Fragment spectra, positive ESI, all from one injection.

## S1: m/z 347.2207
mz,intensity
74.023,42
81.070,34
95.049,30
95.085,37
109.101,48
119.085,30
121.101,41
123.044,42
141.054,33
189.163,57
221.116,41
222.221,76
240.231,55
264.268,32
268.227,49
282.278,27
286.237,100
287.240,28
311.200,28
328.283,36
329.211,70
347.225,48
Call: Composition C21H31O4+; not identified further. Elutes at 4.9 min.
Peaks: 81.070 C6H9+; 95.049 C6H7O+; 95.085 C7H11+; 109.101 C8H13+; 119.085 C9H11+; 121.101 C9H13+; 123.044 C7H7O2+; 141.054 C7H9O3+; 189.163 C14H21+; 221.116 C13H17O3+; 311.200 C21H27O2+ (2 H2O lost); 329.211 C21H29O3+ (H2O lost); 347.225 C21H31O4+ precursor

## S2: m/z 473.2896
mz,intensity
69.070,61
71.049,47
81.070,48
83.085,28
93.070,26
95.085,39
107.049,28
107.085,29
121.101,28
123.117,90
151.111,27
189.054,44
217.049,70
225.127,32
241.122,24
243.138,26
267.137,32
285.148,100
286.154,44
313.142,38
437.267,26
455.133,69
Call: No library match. Formula: undetermined. Small ions: 151.111 C10H15O+, 123.117 C9H15+, 121.101 C9H13+, 107.085 C8H11+, 107.049 C7H7O+, 95.085 C7H11+, 93.070 C7H9+, 83.085 C6H11+, 81.070 C6H9+, 71.049 C4H7O+, 69.070 C5H9+. Elutes at 5.0 min.

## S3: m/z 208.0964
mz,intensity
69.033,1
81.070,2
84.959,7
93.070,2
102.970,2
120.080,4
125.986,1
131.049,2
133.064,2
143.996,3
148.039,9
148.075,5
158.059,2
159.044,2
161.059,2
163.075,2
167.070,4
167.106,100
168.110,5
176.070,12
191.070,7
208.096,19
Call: Tentative composition C11H14NO3+. A better scan would help confirm this. Some main peaks are unassigned, so the spectrum may be mixed. Elutes at 5.0 min.

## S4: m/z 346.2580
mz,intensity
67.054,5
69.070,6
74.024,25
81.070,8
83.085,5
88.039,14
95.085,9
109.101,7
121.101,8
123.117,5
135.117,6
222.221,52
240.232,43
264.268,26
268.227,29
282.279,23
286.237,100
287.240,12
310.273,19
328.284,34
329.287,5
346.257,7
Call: Likely formula C18H35NO5 ([M+H]+, ion C18H36NO5+). Elutes at 5.0 min.
Peaks: 67.054 C5H7+; 69.070 C5H9+; 74.024 C2H4NO2+; 81.070 C6H9+; 83.085 C6H11+; 88.039 C3H6NO2+; 95.085 C7H11+; 109.101 C8H13+; 121.101 C9H13+; 123.117 C9H15+; 135.117 C10H15+; 222.221 C15H28N+; 240.232 C15H30NO+; 268.227 C16H30NO2+ (C2H6O3 lost); 286.237 C16H32NO3+ (C2H4O2 lost); 346.257 C18H36NO5+ precursor

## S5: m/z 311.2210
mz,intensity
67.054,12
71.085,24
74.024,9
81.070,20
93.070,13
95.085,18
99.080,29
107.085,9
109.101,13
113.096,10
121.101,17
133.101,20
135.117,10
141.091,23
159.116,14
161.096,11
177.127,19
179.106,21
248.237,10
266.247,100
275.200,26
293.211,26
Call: Composition C18H31O4+; not identified further. Elutes at 5.0 min.
Peaks: 67.054 C5H7+; 71.085 C5H11+; 81.070 C6H9+; 93.070 C7H9+; 95.085 C7H11+; 99.080 C6H11O+; 107.085 C8H11+; 109.101 C8H13+; 113.096 C7H13O+; 121.101 C9H13+; 133.101 C10H13+; 135.117 C10H15+; 141.091 C8H13O2+; 159.116 C12H15+; 161.096 C11H13O+; 177.127 C12H17O+; 179.106 C11H15O2+; 275.200 C18H27O2+ (2 H2O lost); 293.211 C18H29O3+ (H2O lost)

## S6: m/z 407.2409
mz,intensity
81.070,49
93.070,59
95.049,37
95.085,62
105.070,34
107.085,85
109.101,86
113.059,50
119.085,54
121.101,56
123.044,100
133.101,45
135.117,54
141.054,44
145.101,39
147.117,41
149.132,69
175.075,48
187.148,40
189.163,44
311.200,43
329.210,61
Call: Tentative composition C23H35O6+. Elutes at 5.0 min.
Peaks: 81.070 C6H9+; 93.070 C7H9+; 95.049 C6H7O+; 95.085 C7H11+; 105.070 C8H9+; 107.085 C8H11+; 109.101 C8H13+; 113.059 C6H9O2+; 119.085 C9H11+; 121.101 C9H13+; 123.044 C7H7O2+; 133.101 C10H13+; 135.117 C10H15+; 141.054 C7H9O3+; 145.101 C11H13+; 147.117 C11H15+; 149.132 C11H17+; 175.075 C11H11O2+; 187.148 C14H19+; 189.163 C14H21+; 311.200 C21H27O2+ (C2H8O4 lost); 329.210 C21H29O3+ (C2H6O3 lost)

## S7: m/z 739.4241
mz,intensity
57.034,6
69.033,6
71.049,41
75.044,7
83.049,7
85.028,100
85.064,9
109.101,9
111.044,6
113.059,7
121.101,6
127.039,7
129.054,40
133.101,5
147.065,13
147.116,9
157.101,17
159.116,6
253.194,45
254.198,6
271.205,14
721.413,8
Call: Tentatively CC1OC(OC2C(OC3CCC4(C)C(=CCC5C4CCC4(C)C5CC5OC6(CCC(CO)CO6)C(C)C54)C3)OC(CO)C(O)C2O)C(O)C(O)C1O or a related isomer (C39H62O13, [M+H]+). Elutes at 5.1 min.
Peaks: 57.034 C3H5O+; 69.033 C4H5O+; 71.049 C4H7O+; 75.044 C3H7O2+; 83.049 C5H7O+; 85.028 C4H5O2+; 85.064 C5H9O+; 109.101 C8H13+; 111.044 C6H7O2+; 113.059 C6H9O2+; 121.101 C9H13+; 127.039 C6H7O3+; 129.054 C6H9O3+; 133.101 C10H13+; 147.065 C6H11O4+; 147.116 C11H15+; 157.101 C12H13+; 159.116 C12H15+; 253.194 C19H25+; 271.205 C19H27O+; 721.413 C39H61O12+ (H2O lost)

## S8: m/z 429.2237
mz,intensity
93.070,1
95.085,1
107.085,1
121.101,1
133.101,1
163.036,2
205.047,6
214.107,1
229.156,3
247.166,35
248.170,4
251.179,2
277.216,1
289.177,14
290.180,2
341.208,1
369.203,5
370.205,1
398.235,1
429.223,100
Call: Tentative composition C23H34NaO6+. Elutes at 5.1 min.
Peaks: 163.036 C7H8NaO3+; 205.047 C9H10NaO4+; 229.156 C14H22NaO+; 247.166 C14H24NaO2+; 251.179 C19H23+; 289.177 C16H26NaO3+; 369.203 C21H30NaO4+ (C2H4O2 lost); 429.223 C23H34NaO6+ precursor

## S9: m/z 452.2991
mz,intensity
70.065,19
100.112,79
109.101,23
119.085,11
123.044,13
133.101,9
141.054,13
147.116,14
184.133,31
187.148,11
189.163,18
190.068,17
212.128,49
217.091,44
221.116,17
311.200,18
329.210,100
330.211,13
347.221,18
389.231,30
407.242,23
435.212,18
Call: Composition C25H42NO6+; not identified further. A better scan would help confirm this. Elutes at 5.1 min.
Peaks: 109.101 C8H13+; 119.085 C9H11+; 123.044 C7H7O2+; 133.101 C10H13+; 141.054 C7H9O3+; 147.116 C11H15+; 184.133 C10H18NO2+; 187.148 C14H19+; 189.163 C14H21+; 212.128 C11H18NO3+; 221.116 C13H17O3+; 347.221 C21H31O4+; 389.231 C23H33O5+ (C2H9NO lost); 407.242 C23H35O6+ (C2H7N lost)

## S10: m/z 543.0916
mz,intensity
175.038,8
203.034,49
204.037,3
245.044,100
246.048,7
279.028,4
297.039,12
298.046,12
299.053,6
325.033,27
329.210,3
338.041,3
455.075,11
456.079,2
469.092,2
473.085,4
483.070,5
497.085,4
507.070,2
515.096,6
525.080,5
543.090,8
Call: Likely formula C29H18O11 ([M+H]+, ion C29H19O11+). Elutes at 5.1 min.
Peaks: 175.038 C10H7O3+; 203.034 C11H7O4+; 245.044 C13H9O5+; 297.039 C16H9O6+; 298.046 C16H10O6+•; 299.053 C16H11O6+; 325.033 C17H9O7+; 455.075 C26H15O8+ (C3H4O3 lost); 473.085 C26H17O9+ (C3H2O2 lost); 483.070 C27H15O9+ (C2H4O2 lost); 497.085 C28H17O9+ (CH2O2 lost); 515.096 C28H19O10+ (CO lost); 525.080 C29H17O10+ (H2O lost); 543.090 C29H19O11+ precursor

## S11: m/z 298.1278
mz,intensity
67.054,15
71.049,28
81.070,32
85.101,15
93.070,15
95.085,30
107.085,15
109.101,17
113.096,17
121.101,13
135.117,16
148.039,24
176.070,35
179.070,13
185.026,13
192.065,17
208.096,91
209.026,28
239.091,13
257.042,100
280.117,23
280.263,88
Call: Tentative composition C14H20NO6+. Elutes at 5.1 min.
Peaks: 67.054 C5H7+; 71.049 C4H7O+; 81.070 C6H9+; 85.101 C6H13+; 93.070 C7H9+; 95.085 C7H11+; 107.085 C8H11+; 109.101 C8H13+; 113.096 C7H13O+; 121.101 C9H13+; 135.117 C10H15+; 148.039 C8H6NO2+; 176.070 C10H10NO2+; 179.070 C10H11O3+; 192.065 C10H10NO3+; 208.096 C11H14NO3+ (C3H6O3 lost); 239.091 C12H15O5+ (C2H5NO lost); 280.117 C14H18NO5+ (H2O lost)

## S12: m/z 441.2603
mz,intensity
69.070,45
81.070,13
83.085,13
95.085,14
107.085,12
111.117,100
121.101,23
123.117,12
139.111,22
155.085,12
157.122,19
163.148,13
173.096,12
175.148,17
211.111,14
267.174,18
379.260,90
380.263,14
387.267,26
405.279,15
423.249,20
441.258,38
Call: Tentative composition C25H38NaO5+. Elutes at 5.1 min.
Peaks: 69.070 C5H9+; 81.070 C6H9+; 83.085 C6H11+; 95.085 C7H11+; 107.085 C8H11+; 111.117 C8H15+; 121.101 C9H13+; 123.117 C9H15+; 139.111 C9H15O+; 155.085 C12H11+; 157.122 C9H17O2+; 163.148 C12H19+; 173.096 C12H13O+; 175.148 C13H19+; 211.111 C15H15O+; 267.174 C19H23O+; 379.260 C24H36NaO2+ (CH2O3 lost); 423.249 C25H36NaO4+ (H2O lost); 441.258 C25H38NaO5+ precursor

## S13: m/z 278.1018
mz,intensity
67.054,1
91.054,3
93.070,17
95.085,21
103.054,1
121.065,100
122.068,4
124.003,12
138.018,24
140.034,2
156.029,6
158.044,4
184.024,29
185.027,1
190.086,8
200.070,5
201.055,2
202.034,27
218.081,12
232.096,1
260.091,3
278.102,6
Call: [M+H]+ of C14H15NO5, probably MCA17-1, CC=CC=CC=CC(O)=C1C(=O)NC(CC(=O)O)C1=O. Elutes at 5.1 min.
Peaks: 93.070 C7H9+; 95.085 C7H11+; 121.065 C8H9O+; 138.018 C6H4NO3+; 156.029 C6H6NO4+; 184.024 C7H6NO5+ (C7H10 lost); 190.086 C11H12NO2+ (C3H4O3 lost); 200.070 C12H10NO2+ (C2H6O3 lost); 218.081 C12H12NO3+ (C2H4O2 lost); 278.102 C14H16NO5+ precursor
Chance of each structure for C14H15NO5 [M+H]+: MCA17-1, CC=CC=CC=CC(O)=C1C(=O)NC(CC(=O)O)C1=O: 0.73; something else: 0.27

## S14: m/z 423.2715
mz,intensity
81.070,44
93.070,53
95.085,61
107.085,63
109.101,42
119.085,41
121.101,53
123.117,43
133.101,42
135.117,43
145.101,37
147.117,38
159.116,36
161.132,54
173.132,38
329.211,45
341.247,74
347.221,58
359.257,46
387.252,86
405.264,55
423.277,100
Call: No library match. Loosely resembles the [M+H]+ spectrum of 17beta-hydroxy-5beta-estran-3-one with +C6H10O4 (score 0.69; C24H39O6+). Formula: undetermined. Small ions: 173.132 C13H17+, 161.132 C12H17+, 159.116 C12H15+, 147.117 C11H15+, 145.101 C11H13+, 135.117 C10H15+, 133.101 C10H13+, 123.117 C9H15+, 121.101 C9H13+, 119.085 C9H11+, 109.101 C8H13+, 107.085 C8H11+, 95.085 C7H11+, 93.070 C7H9+, 81.070 C6H9+. Elutes at 5.2 min.

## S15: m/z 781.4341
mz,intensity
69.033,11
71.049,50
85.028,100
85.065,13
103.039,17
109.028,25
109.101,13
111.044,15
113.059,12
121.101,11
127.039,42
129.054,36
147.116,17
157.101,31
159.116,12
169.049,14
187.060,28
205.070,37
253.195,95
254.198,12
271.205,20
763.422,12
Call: Likely formula C41H64O14 ([M+H]+, ion C41H65O14+). Elutes at 5.2 min.
Peaks: 69.033 C4H5O+; 71.049 C4H7O+; 85.028 C4H5O2+; 85.065 C5H9O+; 103.039 C4H7O3+; 109.028 C6H5O2+; 109.101 C8H13+; 111.044 C6H7O2+; 113.059 C6H9O2+; 121.101 C9H13+; 127.039 C6H7O3+; 129.054 C6H9O3+; 147.116 C11H15+; 157.101 C12H13+; 159.116 C12H15+; 169.049 C8H9O4+; 187.060 C8H11O5+; 205.070 C8H13O6+; 253.195 C19H25+; 271.205 C19H27O+; 763.422 C41H63O13+ (H2O lost)

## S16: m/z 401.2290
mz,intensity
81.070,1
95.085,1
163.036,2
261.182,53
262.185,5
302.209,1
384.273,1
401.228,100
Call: Likely formula C22H34O5 ([M+Na]+, ion C22H34NaO5+). Elutes at 5.2 min.
Peaks: 261.182 C15H26NaO2+; 401.228 C22H34NaO5+ precursor

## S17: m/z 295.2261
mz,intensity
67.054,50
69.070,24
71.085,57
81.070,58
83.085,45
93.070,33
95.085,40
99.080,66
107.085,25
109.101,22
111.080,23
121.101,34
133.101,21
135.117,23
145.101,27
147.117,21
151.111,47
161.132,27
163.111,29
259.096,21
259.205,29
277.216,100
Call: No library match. Formula: undetermined. Neutral losses: H2O to 277.216, 2 H2O to 259.205. Small ions: 163.111 C11H15O+, 161.132 C12H17+, 151.111 C10H15O+, 147.117 C11H15+, 135.117 C10H15+, 133.101 C10H13+, 121.101 C9H13+, 111.080 C7H11O+, 109.101 C8H13+, 107.085 C8H11+, 99.080 C6H11O+, 95.085 C7H11+, 93.070 C7H9+, 83.085 C6H11+, 81.070 C6H9+, 71.085 C5H11+, 69.070 C5H9+, 67.054 C5H7+. Elutes at 5.2 min.

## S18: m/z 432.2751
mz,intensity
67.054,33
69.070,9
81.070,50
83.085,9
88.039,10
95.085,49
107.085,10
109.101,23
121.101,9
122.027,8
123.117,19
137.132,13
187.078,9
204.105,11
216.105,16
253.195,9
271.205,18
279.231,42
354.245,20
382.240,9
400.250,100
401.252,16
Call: Likely formula C22H41NO5S ([M+H]+, ion C22H42NO5S+). Elutes at 5.2 min.
Peaks: 67.054 C5H7+; 69.070 C5H9+; 81.070 C6H9+; 83.085 C6H11+; 88.039 C3H6NO2+; 95.085 C7H11+; 107.085 C8H11+; 109.101 C8H13+; 121.101 C9H13+; 122.027 C3H8NO2S+; 123.117 C9H15+; 137.132 C10H17+; 187.078 C9H15O2S+; 204.105 C9H18NO2S+; 216.105 C10H18NO2S+; 253.195 C19H25+; 271.205 C19H27O+; 279.231 C18H31O2+; 354.245 C20H36NO2S+ (C2H6O3 lost); 382.240 C21H36NO3S+ (CH6O2 lost); 400.250 C21H38NO4S+ (CH4O lost)

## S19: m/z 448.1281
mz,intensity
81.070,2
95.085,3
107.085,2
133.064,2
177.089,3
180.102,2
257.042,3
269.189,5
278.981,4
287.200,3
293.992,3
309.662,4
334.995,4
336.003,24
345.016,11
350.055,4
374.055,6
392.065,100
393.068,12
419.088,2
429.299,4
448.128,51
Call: Likely metal adduct ion. Elutes at 5.3 min.

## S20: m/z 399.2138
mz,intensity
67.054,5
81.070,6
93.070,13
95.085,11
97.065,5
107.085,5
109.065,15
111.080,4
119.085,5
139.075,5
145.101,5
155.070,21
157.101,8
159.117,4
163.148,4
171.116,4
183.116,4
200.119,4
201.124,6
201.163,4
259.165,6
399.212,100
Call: Likely formula C22H32O5 ([M+Na]+, ion C22H32NaO5+). Elutes at 5.3 min.
Peaks: 67.054 C5H7+; 81.070 C6H9+; 93.070 C7H9+; 95.085 C7H11+; 97.065 C6H9O+; 107.085 C8H11+; 109.065 C7H9O+; 111.080 C7H11O+; 119.085 C9H11+; 139.075 C8H11O2+; 145.101 C11H13+; 155.070 C8H11O3+; 157.101 C12H13+; 159.117 C12H15+; 163.148 C12H19+; 171.116 C13H15+; 183.116 C14H15+; 200.119 C14H16O+•; 201.124 C12H18NaO+; 201.163 C15H21+; 399.212 C22H32NaO5+ precursor

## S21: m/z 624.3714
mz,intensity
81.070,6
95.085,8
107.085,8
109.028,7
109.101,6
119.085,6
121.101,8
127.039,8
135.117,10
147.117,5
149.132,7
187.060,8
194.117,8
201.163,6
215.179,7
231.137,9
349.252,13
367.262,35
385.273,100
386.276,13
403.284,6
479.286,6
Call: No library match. Formula: undetermined. Small ions: 149.132 C11H17+, 147.117 C11H15+, 135.117 C10H15+, 127.039 C6H7O3+, 121.101 C9H13+, 119.085 C9H11+, 109.101 C8H13+, 109.028 C6H5O2+, 107.085 C8H11+, 95.085 C7H11+, 81.070 C6H9+. Elutes at 5.3 min.

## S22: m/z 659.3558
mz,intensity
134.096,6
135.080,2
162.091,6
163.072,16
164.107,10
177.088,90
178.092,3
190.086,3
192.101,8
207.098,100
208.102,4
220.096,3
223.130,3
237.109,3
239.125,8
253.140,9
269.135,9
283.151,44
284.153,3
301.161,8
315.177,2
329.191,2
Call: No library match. Formula: undetermined. Small ions: 164.107 C10H14NO+, 134.096 C9H12N+. Elutes at 5.3 min.

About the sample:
Sample origin: Alternaria
MS platform: Q Exactive
This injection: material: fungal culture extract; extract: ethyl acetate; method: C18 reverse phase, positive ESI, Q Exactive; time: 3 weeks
Study: Chemical and Genetic Fungal Diversity
